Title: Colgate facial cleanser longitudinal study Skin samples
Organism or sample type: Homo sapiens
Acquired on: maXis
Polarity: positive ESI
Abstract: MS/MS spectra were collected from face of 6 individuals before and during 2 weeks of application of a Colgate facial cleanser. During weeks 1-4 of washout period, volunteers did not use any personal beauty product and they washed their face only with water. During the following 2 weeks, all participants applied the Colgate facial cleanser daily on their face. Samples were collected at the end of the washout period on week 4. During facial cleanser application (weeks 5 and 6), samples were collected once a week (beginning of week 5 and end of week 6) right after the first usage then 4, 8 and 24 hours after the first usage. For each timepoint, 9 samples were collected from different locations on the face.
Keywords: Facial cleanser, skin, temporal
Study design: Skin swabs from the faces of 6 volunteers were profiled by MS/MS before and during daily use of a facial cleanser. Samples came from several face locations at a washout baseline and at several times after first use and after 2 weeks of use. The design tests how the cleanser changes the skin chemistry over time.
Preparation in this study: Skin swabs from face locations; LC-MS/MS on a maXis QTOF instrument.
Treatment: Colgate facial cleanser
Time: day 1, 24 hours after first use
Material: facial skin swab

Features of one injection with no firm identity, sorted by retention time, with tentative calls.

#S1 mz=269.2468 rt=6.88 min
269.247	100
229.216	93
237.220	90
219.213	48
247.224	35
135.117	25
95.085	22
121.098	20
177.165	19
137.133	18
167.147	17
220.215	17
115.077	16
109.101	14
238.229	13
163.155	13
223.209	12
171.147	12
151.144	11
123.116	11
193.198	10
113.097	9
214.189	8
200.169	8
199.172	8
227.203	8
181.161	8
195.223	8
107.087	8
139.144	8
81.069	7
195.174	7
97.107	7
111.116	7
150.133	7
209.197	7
Precursor loses CH4O to 237.220. Main product ions: 237.220 C16H29O+, 229.216 C14H29O2+, 137.133 C10H17+, 135.117 C10H15+, 109.101 C8H13+, 95.085 C7H11+. Likely formula C17H32O2 ([M+H]+, ion C17H33O2+). Class: Fatty Acyls. (p = 0.75)

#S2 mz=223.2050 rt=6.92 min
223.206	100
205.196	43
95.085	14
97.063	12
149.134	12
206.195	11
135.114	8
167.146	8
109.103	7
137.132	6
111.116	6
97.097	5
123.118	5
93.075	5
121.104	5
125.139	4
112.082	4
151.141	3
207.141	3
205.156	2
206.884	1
Precursor loses H2O to 205.196. The ion is C15H27O+. A better scan would help confirm this. (p = 0.98)

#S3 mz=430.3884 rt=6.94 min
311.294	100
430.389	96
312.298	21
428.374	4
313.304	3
[M]+ of C25H52NO4; a weak lead is bis(2-hydroxyethyl)-methyl-(2-octadecanoyloxyethyl)azanium, CCCCCCCCCCCCCCCCCC(=O)OCC[N+](C)(CCO)CCO or something close to it. (p = 0.62).
Possible structures (probability): 62% bis(2-hydroxyethyl)-methyl-(2-octadecanoyloxyethyl)azanium, CCCCCCCCCCCCCCCCCC(=O)OCC[N+](C)(CCO)CCO as [M]+; 4% 2-(2-prop-2-enoxyethoxy)ethyl octadecanoate, C=CCOCCOCCOC(=O)CCCCCCCCCCCCCCCCC as [M+NH4]+; 3% 2-[2-[2-(methylamino)ethoxy]ethoxy]ethyl octadecanoate, CCCCCCCCCCCCCCCCCC(=O)OCCOCCOCCNC as [M+H]+; 31% not listed

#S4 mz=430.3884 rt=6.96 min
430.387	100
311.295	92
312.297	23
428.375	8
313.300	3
[M]+ of C25H52NO4; a weak lead is bis(2-hydroxyethyl)-methyl-(2-octadecanoyloxyethyl)azanium, CCCCCCCCCCCCCCCCCC(=O)OCC[N+](C)(CCO)CCO or something close to it. (p = 0.62).
Possible structures (probability): 62% bis(2-hydroxyethyl)-methyl-(2-octadecanoyloxyethyl)azanium, CCCCCCCCCCCCCCCCCC(=O)OCC[N+](C)(CCO)CCO as [M]+; 4% 2-(2-prop-2-enoxyethoxy)ethyl octadecanoate, C=CCOCCOCCOC(=O)CCCCCCCCCCCCCCCCC as [M+NH4]+; 3% 2-[2-[2-(methylamino)ethoxy]ethoxy]ethyl octadecanoate, CCCCCCCCCCCCCCCCCC(=O)OCCOCCOCCNC as [M+H]+; 31% not listed

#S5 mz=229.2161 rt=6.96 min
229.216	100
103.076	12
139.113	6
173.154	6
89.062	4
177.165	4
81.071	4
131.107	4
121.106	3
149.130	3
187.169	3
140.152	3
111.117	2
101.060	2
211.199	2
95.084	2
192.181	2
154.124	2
Precursor loses C3H6 to 187.169, C4H8 to 173.154. Fragments: 187.169 C11H23O2+, 177.165 C13H21+, 173.154 C10H21O2+, 131.107 C7H15O2+, 103.076 C5H11O2+, 81.071 C6H9+. Likely formula C14H28O2 ([M+H]+, ion C14H29O2+). (p = 0.88).
Possible structures for C14H28O2 [M+H]+ (probability): 30% Dodecyl acetate, CCCCCCCCCCCCOC(C)=O; 13% Ethyl dodecanoate, CCCCCCCCCCCC(=O)OCC; 4% Isobutyl 8-methylnonanoate, CC(C)CCCCCCC(=O)OCC(C)C; 53% not listed

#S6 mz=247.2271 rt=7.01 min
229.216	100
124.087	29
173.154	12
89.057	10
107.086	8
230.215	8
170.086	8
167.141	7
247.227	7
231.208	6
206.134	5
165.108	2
Precursor loses H2O to 229.216. Ion formula probably C14H31O3+. A better scan would help confirm this. (p = 0.85)

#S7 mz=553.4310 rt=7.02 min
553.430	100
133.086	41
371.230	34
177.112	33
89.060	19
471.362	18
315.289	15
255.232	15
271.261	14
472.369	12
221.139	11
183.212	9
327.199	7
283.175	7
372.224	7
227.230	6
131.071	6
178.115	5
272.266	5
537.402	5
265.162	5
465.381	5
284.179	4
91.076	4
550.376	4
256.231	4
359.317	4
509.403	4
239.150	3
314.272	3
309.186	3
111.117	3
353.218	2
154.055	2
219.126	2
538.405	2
Fragment formulas: 371.230 C16H35O9+, 177.112 C8H17O4+, 133.086 C6H13O3+, 89.060 C4H9O2+. Likely formula C29H60O9 ([M+H]+, ion C29H61O9+). Class: Organooxygen compounds. (p = 0.90).
Possible structures for C29H60O9 [M+H]+ (probability): 23% CCCCCCCCCCCCCOCCOCCOCCOCCOCCOCCOCCOCCO; 77% not listed

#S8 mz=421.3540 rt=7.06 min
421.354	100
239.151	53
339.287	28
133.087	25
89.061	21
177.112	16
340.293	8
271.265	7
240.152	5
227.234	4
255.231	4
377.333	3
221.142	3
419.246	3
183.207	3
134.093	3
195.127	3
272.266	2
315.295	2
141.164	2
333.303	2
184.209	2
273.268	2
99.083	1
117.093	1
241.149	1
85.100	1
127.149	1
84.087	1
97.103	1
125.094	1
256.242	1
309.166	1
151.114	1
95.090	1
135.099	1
Ion formula probably C23H49O6+. A better scan would help confirm this.

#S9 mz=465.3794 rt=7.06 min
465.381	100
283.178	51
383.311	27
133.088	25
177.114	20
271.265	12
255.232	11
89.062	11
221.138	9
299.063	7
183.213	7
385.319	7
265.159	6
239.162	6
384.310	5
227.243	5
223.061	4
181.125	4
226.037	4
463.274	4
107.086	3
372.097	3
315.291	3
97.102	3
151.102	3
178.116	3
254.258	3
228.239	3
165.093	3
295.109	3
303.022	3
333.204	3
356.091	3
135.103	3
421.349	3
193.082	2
Ion formula probably C25H53O7+. A better scan would help confirm this. Much of the strong signal is not assigned to this ion.

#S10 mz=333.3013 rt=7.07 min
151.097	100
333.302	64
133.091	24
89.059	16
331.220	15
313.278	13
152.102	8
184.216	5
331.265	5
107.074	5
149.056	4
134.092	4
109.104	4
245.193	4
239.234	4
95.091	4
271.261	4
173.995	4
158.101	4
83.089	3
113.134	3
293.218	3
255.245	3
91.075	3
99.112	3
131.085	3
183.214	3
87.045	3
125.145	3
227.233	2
Ion formula probably C19H41O4+. (p = 0.58).
Possible structures for C19H40O4 [M+H]+ (probability): 38% 2-[2-(2-tridecoxyethoxy)ethoxy]ethanol, CCCCCCCCCCCCCOCCOCCOCCO; 62% not listed

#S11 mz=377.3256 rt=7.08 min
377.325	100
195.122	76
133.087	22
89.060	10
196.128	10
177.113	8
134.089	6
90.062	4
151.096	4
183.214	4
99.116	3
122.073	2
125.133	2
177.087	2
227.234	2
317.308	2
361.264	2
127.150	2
Likely formula C21H44O5 ([M+H]+, ion C21H45O5+). A better scan would help confirm this. (p = 0.90).
Possible structures for C21H44O5 [M+H]+ (probability): 30% 2-[2-[2-(2-tridecoxyethoxy)ethoxy]ethoxy]ethanol, CCCCCCCCCCCCCOCCOCCOCCOCCO; 4% 1-[2-[2-[2-(2-pentoxyethoxy)ethoxy]ethoxy]ethoxy]octane, CCCCCCCCOCCOCCOCCOCCOCCCCC; 4% 1-[2-[2-[2-(2-hexoxyethoxy)ethoxy]ethoxy]ethoxy]heptane, CCCCCCCOCCOCCOCCOCCOCCCCCC; 3% 2-[2-[2-(2-tridecan-6-yloxyethoxy)ethoxy]ethoxy]ethanol, CCCCCCCC(CCCCC)OCCOCCOCCOCCO; 59% not listed

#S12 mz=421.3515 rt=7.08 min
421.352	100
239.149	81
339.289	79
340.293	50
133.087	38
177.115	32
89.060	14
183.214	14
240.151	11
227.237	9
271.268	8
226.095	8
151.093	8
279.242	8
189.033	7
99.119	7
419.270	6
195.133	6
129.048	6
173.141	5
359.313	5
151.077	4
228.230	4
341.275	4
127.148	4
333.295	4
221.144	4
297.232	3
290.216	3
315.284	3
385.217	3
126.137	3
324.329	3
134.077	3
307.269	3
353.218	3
Likely formula C23H48O6 ([M+H]+, ion C23H49O6+). A better scan would help confirm this. (p = 0.79).
Possible structures for C23H48O6 [M+H]+ (probability): 30% 2-[2-[2-[2-(2-tridecoxyethoxy)ethoxy]ethoxy]ethoxy]ethanol, CCCCCCCCCCCCCOCCOCCOCCOCCOCCO; 8% CCCCCCCOCCOCCOCCOCCOCCOCCCCCC; 8% CCCCCCCCOCCOCCOCCOCCOCCOCCCCC; 4% CCC(CCCCCCOCCOCCOCCOCCOCCO)CC(C)C; 4% CCCCCCCC(CCCCC)OCCOCCOCCOCCOCCO; 46% not listed

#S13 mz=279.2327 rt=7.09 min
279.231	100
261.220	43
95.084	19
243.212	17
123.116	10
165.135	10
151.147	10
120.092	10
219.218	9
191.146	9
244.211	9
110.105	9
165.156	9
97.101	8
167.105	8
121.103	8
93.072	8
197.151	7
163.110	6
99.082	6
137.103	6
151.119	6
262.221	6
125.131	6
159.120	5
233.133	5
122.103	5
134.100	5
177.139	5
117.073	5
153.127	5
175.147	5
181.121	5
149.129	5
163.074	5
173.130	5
Precursor loses 2 H2O to 243.212. The ion is C18H31O2+.

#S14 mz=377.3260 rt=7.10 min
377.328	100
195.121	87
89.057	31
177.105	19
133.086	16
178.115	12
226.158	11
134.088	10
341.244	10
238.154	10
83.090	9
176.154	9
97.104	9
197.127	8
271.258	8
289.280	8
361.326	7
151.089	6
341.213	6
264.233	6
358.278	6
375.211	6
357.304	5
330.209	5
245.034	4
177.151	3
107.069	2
Ion formula probably C21H45O5+.

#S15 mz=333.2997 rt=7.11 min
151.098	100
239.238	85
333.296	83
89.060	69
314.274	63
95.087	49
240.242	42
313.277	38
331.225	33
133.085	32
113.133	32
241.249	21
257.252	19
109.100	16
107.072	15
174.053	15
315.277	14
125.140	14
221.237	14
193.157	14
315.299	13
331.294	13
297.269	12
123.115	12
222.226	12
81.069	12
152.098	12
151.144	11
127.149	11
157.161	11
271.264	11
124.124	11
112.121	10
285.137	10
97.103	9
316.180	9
Likely formula C19H40O4 ([M+H]+, ion C19H41O4+).

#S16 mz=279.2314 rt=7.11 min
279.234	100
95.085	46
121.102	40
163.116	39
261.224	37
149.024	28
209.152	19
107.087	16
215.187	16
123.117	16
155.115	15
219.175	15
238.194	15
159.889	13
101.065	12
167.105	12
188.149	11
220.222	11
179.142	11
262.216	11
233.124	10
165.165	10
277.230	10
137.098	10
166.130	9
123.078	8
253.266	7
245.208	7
Likely formula C18H30O2 ([M+H]+, ion C18H31O2+).
